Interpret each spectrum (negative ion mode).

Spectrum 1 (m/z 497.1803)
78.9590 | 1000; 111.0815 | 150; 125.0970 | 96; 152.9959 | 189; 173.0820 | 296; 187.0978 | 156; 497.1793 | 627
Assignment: Candidate ion formulas, none certain: C20H34O12P-, score 0.73. If C20H34O12P-: main product ions: 187.0978 C9H15O4-, 173.0820 C8H13O4-, 152.9959 C3H6O5P-, 125.0970 C8H13O-, 111.0815 C7H11O-, 78.9590 O3P-. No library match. CE 27.5.

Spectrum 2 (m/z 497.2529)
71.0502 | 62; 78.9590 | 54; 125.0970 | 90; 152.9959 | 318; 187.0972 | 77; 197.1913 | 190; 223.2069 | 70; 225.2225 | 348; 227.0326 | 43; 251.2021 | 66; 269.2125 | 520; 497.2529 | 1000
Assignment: A weak lead: LPG 16:1;O, C22H43O10P, [M-H]-. Estimated probability 0.87. CE 27.5.
Peak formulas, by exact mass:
- 71.0502 = C4H7O-
- 78.9590 = O3P-
- 125.0970 = C8H13O-
- 152.9959 = C3H6O5P-
- 187.0972 = C9H15O4-
- 197.1913 = C13H25O-
- 223.2069 = C15H27O-
- 225.2225 = C15H29O-
- 227.0326 = C6H12O7P-
- 251.2021 = C16H27O2-
- 269.2125 = C16H29O3-
- 497.2529 = precursor

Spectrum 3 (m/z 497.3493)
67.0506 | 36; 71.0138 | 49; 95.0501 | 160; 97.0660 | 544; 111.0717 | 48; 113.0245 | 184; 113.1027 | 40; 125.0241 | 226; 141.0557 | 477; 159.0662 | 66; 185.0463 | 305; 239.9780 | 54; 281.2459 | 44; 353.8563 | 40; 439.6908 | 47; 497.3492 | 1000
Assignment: Small ions: 141.0557 C7H9O3-, 113.0245 C5H5O3-, 97.0660 C6H9O-, 95.0501 C6H7O-, 71.0138 C3H3O2-. Possible markers: 113.0245 (hexuronic acid or hexose fragment). Candidate ion formulas, none certain: C29H45N4O3-, score 0.15. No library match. CE 27.5.

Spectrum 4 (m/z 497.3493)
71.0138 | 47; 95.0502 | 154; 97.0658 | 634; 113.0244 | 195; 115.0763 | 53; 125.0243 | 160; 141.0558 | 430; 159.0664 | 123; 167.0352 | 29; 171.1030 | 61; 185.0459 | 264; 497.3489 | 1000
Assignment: Small ions: 171.1030 C9H15O3-, 141.0558 C7H9O3-, 125.0243 C6H5O3-, 115.0763 C6H11O2-, 113.0244 C5H5O3-, 97.0658 C6H9O-, 95.0502 C6H7O-, 71.0138 C3H3O2-. Possible markers: 113.0244 (hexuronic acid or hexose fragment). No formula scored well. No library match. CE 27.5.

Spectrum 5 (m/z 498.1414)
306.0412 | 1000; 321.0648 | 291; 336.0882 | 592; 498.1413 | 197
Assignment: Likely formula C25H25NO10 ([M-H]-, ion C25H24NO10-). Estimated probability 0.87. CE 27.5.
Peak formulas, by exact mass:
- 321.0648 = C18H11NO5-•
- 336.0882 = C19H14NO5-
- 498.1413 = precursor

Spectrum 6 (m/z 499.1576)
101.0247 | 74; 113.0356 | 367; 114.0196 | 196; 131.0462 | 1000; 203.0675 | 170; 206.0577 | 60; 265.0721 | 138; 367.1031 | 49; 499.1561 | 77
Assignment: Small ions: 114.0196 C4H4NO3-, 113.0356 C4H5N2O2-, 101.0247 C4H5O3-. Candidate ion formulas, none certain: C21H27N2O12-, score 0.30; C22H31N2O7S2-, score 0.10. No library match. CE 27.5.

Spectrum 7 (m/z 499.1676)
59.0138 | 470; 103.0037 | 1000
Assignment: Candidate ion formulas, none certain: C19H31O15-, score 0.78. If C19H31O15-: main product ions: 103.0037 C3H3O4-, 59.0138 C2H3O2-. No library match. CE 27.5.

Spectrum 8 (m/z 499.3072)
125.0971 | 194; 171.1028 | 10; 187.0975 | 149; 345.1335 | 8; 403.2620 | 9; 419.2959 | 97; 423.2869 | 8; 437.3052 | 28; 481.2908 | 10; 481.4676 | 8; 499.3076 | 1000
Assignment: Likely formula C30H44O6 ([M-H]-, ion C30H43O6-). Estimated probability 0.90. CE 27.5.
Peak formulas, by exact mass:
- 125.0971 = C8H13O-
- 171.1028 = C9H15O3-
- 187.0975 = C9H15O4-
- 345.1335 = C19H21O6-
- 419.2959 = C29H39O2-
- 437.3052 = C29H41O3-
- 499.3076 = precursor

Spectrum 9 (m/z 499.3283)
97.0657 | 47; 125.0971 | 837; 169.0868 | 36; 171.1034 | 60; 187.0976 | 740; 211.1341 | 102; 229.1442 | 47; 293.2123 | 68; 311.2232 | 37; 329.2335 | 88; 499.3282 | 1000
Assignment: Likely formula C27H48O8 ([M-H]-, ion C27H47O8-). Estimated probability 0.84. CE 27.5.
Peak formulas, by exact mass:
- 97.0657 = C6H9O-
- 125.0971 = C8H13O-
- 169.0868 = C9H13O3-
- 171.1034 = C9H15O3-
- 187.0976 = C9H15O4-
- 211.1341 = C12H19O3-
- 229.1442 = C12H21O4-
- 293.2123 = C18H29O3-
- 311.2232 = C18H31O4-
- 329.2335 = C18H33O5-
- 499.3282 = precursor

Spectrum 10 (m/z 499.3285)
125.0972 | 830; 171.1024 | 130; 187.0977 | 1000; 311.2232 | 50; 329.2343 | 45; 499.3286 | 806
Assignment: Likely formula C27H48O8 ([M-H]-, ion C27H47O8-). Estimated probability 0.85. CE 27.5.
Peak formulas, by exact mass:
- 125.0972 = C8H13O-
- 171.1024 = C9H15O3-
- 187.0977 = C9H15O4-
- 311.2232 = C18H31O4-
- 329.2343 = C18H33O5-
- 499.3286 = precursor

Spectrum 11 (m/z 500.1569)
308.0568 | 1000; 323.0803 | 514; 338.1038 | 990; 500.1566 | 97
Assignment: Likely formula C25H27NO10 ([M-H]-, ion C25H26NO10-). Estimated probability 0.88. CE 27.5.
Peak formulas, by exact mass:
- 308.0568 = C17H10NO5-
- 323.0803 = C18H13NO5-•
- 338.1038 = C19H16NO5-
- 500.1566 = precursor

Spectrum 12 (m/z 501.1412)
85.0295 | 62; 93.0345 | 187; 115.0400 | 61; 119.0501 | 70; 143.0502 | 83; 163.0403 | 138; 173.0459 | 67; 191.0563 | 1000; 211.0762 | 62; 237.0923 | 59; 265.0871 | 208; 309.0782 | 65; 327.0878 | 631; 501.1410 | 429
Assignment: Likely formula C25H26O11 ([M-H]-, ion C25H25O11-). Estimated probability 0.89. CE 27.5.
Chance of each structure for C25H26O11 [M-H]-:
- O=C(O)C1C(c2ccc(O)cc2)C(C(=O)OC2CC(O)(C(=O)O)CC(O)C2O)C1c1ccc(O)cc1 (in silico), p=15%
- something else, p=85%
Peak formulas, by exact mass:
- 85.0295 = C4H5O2-
- 93.0345 = C6H5O-
- 115.0400 = C5H7O3-
- 119.0501 = C8H7O-
- 143.0502 = C10H7O-
- 163.0403 = C9H7O3-
- 173.0459 = C7H9O5-
- 191.0563 = C7H11O6-
- 211.0762 = C14H11O2-
- 237.0923 = C16H13O2-
- 265.0871 = C17H13O3-
- 309.0782 = C18H13O5-
- 327.0878 = C18H15O6-
- 501.1410 = precursor

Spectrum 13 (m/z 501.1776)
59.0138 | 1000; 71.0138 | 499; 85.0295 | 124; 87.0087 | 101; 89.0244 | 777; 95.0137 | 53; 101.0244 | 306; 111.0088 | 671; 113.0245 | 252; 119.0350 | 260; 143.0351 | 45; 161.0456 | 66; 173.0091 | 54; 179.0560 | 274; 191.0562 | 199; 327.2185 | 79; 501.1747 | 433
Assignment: Candidate ion formulas, none certain: C26H29O10-, score 0.71. Top candidate: [M-H]- of C26H30O10. If C26H29O10-: peaks explained: 191.0562 C7H11O6-, 179.0560 C6H11O6-, 173.0091 C6H5O6-, 161.0456 C6H9O5-, 143.0351 C6H7O4-, 119.0350 C4H7O4-, 113.0245 C5H5O3-, 111.0088 C5H3O3-, 101.0244 C4H5O3-, 95.0137 C5H3O2-, 89.0244 C3H5O3-, 87.0087 C3H3O3-, 85.0295 C4H5O2-, 71.0138 C3H3O2-, 59.0138 C2H3O2-. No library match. CE 27.5.

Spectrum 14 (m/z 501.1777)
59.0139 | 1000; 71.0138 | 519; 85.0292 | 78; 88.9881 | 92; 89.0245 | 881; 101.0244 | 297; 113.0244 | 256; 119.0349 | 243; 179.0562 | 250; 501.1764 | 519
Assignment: Candidate ion formulas, none certain: C26H29O10-, score 0.73; C27H25N4O6-, score 0.10. Top candidate: [M-H]- of C26H30O10. If C26H29O10-: main product ions: 179.0562 C6H11O6-, 119.0349 C4H7O4-, 113.0244 C5H5O3-, 101.0244 C4H5O3-, 89.0245 C3H5O3-, 88.9881 C2HO4-, 85.0292 C4H5O2-, 71.0138 C3H3O2-, 59.0139 C2H3O2-. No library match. CE 27.5.

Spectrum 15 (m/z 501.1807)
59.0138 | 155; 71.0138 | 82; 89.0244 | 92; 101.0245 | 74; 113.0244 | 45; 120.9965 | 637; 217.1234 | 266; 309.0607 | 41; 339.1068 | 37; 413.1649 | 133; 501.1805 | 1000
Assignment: Small ions: 113.0244 C5H5O3-, 101.0245 C4H5O3-, 89.0244 C3H5O3-, 71.0138 C3H3O2-, 59.0138 C2H3O2-. Candidate ion formulas, none certain: C23H33O10S-, score 0.41; C24H29N4O6S-, score 0.11. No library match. CE 27.5.

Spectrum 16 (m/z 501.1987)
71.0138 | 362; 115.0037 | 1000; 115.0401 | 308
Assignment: Candidate ion formulas, none certain: C23H33O12-, score 0.72; C24H29N4O8-, score 0.14. If C23H33O12-: fragment formulas: 115.0401 C5H7O3-, 115.0037 C4H3O4-, 71.0138 C3H3O2-. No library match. CE 27.5.

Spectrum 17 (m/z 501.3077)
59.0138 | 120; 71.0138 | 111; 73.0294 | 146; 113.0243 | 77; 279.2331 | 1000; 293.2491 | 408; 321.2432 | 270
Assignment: Likely formula C24H42O7 ([M+CH3COO]-, ion C26H45O9-). Estimated probability 0.70. CE 27.5.
Peak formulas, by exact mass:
- 59.0138 = C2H3O2-
- 71.0138 = C3H3O2-
- 73.0294 = C3H5O2-
- 113.0243 = C5H5O3-
- 279.2331 = C18H31O2-
- 293.2491 = C19H33O2-
- 321.2432 = C20H33O3-

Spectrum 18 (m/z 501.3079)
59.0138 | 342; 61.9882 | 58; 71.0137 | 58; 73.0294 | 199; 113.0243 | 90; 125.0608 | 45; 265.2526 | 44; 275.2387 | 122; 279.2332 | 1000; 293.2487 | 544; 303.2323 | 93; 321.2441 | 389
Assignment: Likely formula C24H42O7 ([M+CH3COO]-, ion C26H45O9-). Estimated probability 0.71. CE 27.5.
Peak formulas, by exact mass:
- 59.0138 = C2H3O2-
- 71.0137 = C3H3O2-
- 73.0294 = C3H5O2-
- 113.0243 = C5H5O3-
- 125.0608 = C7H9O2-
- 275.2387 = C19H31O-
- 279.2332 = C18H31O2-
- 293.2487 = C19H33O2-
- 303.2323 = C20H31O2-
- 321.2441 = C20H33O3-

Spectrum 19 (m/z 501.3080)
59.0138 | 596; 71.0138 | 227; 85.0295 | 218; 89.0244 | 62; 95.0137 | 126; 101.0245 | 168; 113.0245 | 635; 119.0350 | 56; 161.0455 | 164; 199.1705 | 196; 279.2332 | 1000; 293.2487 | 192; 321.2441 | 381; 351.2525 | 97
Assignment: Likely formula C24H42O7 ([M+CH3COO]-, ion C26H45O9-). Estimated probability 0.70. CE 27.5.
Peak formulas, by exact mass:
- 59.0138 = C2H3O2-
- 71.0138 = C3H3O2-
- 85.0295 = C4H5O2-
- 89.0244 = C3H5O3-
- 95.0137 = C5H3O2-
- 101.0245 = C4H5O3-
- 113.0245 = C5H5O3-
- 119.0350 = C4H7O4-
- 161.0455 = C6H9O5-
- 199.1705 = C12H23O2-
- 279.2332 = C18H31O2-
- 293.2487 = C19H33O2-
- 321.2441 = C20H33O3-

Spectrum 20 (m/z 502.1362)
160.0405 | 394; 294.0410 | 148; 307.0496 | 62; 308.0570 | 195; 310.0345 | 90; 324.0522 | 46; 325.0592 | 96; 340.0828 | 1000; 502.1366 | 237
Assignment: Losses from the precursor: C6H10O5 to 340.0828. Candidate ion formulas, none certain: C24H24NO11-, score 0.77; C25H28NO6S2-, score 0.17. Top candidate: [M-H]- of C24H25NO11. If C24H24NO11-: assigned ions: 340.0828 C18H14NO6-, 324.0522 C17H10NO6-, 308.0570 C17H10NO5-, 160.0405 C9H6NO2-. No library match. CE 27.5.

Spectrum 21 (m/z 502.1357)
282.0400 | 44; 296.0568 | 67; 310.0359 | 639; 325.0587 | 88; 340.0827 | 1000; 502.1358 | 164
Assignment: Losses from the precursor: C6H10O5 to 340.0827. Candidate ion formulas, none certain: C24H24NO11-, score 0.85; C25H28NO6S2-, score 0.11. Top candidate: [M-H]- of C24H25NO11. If C24H24NO11-: fragment formulas: 340.0827 C18H14NO6-, 296.0568 C16H10NO5-, 282.0400 C15H8NO5-. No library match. CE 27.5.

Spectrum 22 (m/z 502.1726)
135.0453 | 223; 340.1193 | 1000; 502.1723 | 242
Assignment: Losses from the precursor: C6H10O5 to 340.1193. Candidate ion formulas, none certain: C25H28NO10-, score 0.73; C26H32NO5S2-, score 0.23. Top candidate: [M-H]- of C25H29NO10. If C25H28NO10-: assigned ions: 340.1193 C19H18NO5-, 135.0453 C8H7O2-. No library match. CE 27.5.

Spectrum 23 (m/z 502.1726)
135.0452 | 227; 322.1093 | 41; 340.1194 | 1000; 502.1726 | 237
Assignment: Losses from the precursor: C6H10O5 to 340.1194. Candidate ion formulas, none certain: C25H28NO10-, score 0.72; C26H32NO5S2-, score 0.24. Top candidate: [M-H]- of C25H29NO10. If C25H28NO10-: assigned ions: 340.1194 C19H18NO5-, 322.1093 C19H16NO4-, 135.0452 C8H7O2-. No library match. CE 27.5.

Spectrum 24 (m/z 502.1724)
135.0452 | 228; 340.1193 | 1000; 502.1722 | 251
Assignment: Losses from the precursor: C6H10O5 to 340.1193. Candidate ion formulas, none certain: C25H28NO10-, score 0.86. Top candidate: [M-H]- of C25H29NO10. If C25H28NO10-: assigned ions: 340.1193 C19H18NO5-, 135.0452 C8H7O2-. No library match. CE 27.5.

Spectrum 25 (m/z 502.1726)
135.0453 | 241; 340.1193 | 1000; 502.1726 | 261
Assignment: Losses from the precursor: C6H10O5 to 340.1193. Candidate ion formulas, none certain: C25H28NO10-, score 0.71; C26H32NO5S2-, score 0.24. Top candidate: [M-H]- of C25H29NO10. If C25H28NO10-: peaks explained: 340.1193 C19H18NO5-, 135.0453 C8H7O2-. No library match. CE 27.5.

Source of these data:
Species named by the depositors: Coptis chinensis
Acquired on: Q Exactive
Title: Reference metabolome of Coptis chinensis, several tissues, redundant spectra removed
